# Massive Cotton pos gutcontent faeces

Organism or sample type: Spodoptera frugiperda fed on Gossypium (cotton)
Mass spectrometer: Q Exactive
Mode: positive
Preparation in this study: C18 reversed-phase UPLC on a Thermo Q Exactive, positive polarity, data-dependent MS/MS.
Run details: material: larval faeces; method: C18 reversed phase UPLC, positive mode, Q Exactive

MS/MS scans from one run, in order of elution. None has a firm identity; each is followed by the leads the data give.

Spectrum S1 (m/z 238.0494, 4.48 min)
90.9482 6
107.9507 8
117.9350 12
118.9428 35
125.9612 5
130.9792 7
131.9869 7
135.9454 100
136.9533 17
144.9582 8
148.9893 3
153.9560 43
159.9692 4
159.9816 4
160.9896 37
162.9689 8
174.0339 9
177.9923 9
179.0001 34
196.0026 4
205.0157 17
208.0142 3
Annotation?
Likely inorganic or metal-containing ion.

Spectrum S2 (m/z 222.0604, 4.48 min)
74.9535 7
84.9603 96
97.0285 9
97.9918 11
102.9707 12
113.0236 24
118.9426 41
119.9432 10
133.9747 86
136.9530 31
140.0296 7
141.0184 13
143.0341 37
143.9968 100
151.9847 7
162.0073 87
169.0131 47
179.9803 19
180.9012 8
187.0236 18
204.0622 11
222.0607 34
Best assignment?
Tentative composition C7H12NO7+. This spectrum alone may not be enough to confirm it. Much of the strong signal is not assigned to this ion.

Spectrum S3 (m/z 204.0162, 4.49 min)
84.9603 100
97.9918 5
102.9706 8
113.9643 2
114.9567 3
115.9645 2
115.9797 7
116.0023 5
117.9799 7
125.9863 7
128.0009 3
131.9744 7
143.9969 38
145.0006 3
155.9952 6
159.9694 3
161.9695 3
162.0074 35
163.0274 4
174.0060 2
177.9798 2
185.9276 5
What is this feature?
Likely inorganic or metal-containing ion.

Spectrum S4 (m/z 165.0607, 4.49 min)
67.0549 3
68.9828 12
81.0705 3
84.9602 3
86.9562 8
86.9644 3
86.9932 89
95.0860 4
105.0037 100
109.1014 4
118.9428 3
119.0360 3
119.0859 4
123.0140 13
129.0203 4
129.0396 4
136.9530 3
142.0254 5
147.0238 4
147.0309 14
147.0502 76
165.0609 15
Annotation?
Neutral losses: H2O to 147.0502, C3H6 to 123.0140. No confident formula. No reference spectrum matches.

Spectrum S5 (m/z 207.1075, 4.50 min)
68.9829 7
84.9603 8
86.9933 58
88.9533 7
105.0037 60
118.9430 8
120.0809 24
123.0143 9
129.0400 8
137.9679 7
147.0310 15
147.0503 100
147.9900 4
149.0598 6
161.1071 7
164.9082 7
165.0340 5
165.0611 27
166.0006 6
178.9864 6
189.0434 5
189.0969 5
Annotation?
Neutral losses: C3H6 to 165.0611. No confident formula. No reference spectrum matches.

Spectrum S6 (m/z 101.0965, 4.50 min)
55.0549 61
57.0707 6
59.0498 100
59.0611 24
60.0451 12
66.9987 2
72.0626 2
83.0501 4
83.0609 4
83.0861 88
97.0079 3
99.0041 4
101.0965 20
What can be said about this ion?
C6H13O+; most likely C6H12O as [M+H]+. No structure assigned.
Ranked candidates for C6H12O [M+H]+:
  Ethyl isopropyl ketone, CCC(=O)C(C)C, p=12%
  Methyl isobutyl ketone, CC(=O)CC(C)C, p=3%
  not listed, p=85%
Annotated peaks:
  101.0965 precursor
  83.0861 C6H11+ (H2O lost)
  59.0498 C3H7O+ (C3H6 lost)
  57.0707 C4H9+ (C2H4O lost)
  55.0549 C4H7+ (C2H6O lost)

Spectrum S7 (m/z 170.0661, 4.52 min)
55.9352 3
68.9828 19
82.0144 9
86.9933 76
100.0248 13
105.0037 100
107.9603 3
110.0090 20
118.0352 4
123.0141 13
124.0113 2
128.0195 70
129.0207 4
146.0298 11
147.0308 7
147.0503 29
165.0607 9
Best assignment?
Likely magnesium adduct ion: MgC6H12NO3+.

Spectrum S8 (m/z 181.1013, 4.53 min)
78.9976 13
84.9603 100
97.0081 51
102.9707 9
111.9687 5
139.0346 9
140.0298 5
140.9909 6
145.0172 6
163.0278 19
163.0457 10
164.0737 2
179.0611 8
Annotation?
Likely calcium adduct ion: CaC8H17N2+.

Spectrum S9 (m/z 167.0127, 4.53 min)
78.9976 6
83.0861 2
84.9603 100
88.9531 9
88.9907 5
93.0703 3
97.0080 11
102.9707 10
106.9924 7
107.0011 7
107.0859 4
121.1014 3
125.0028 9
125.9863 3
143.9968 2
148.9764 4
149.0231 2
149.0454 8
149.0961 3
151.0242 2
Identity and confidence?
Likely calcium adduct ion: CaC5H7N2O2+.

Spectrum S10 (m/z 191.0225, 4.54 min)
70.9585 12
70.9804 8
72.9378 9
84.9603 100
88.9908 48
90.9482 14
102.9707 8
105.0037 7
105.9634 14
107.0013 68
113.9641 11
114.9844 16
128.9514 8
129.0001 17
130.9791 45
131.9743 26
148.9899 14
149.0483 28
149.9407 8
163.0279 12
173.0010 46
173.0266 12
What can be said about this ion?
Likely calcium adduct ion: CaC6H10NO2Na+.

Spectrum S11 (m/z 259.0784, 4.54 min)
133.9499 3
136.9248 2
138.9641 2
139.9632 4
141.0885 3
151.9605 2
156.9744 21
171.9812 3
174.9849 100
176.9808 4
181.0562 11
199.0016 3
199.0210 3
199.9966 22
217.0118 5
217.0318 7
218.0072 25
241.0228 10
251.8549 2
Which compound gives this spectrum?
Ranked ion formulas (unconfirmed): C15H15O2S+ 0.11. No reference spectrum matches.

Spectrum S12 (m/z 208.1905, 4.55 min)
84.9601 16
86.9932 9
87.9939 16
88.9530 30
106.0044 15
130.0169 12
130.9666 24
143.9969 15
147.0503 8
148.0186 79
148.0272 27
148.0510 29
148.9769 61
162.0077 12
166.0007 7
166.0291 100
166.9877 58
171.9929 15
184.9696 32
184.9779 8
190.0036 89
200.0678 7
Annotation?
Likely inorganic or metal-containing ion. A better scan would help confirm this.

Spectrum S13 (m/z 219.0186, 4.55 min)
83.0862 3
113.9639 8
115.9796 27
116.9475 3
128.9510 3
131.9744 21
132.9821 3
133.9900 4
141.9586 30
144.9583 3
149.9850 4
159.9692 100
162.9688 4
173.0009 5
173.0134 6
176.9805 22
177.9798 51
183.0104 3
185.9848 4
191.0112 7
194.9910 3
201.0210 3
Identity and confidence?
Likely inorganic or metal-containing ion.

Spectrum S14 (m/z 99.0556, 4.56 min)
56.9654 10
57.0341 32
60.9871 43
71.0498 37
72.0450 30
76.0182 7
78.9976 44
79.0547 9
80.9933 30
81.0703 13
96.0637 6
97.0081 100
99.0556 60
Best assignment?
Tentative composition C4H7N2O+. This spectrum alone may not be enough to confirm it.

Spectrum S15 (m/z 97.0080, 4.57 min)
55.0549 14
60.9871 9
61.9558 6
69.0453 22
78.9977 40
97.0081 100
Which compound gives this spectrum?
Neutral losses: H2O to 78.9977, 2 H2O to 60.9871. No confident formula. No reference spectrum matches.
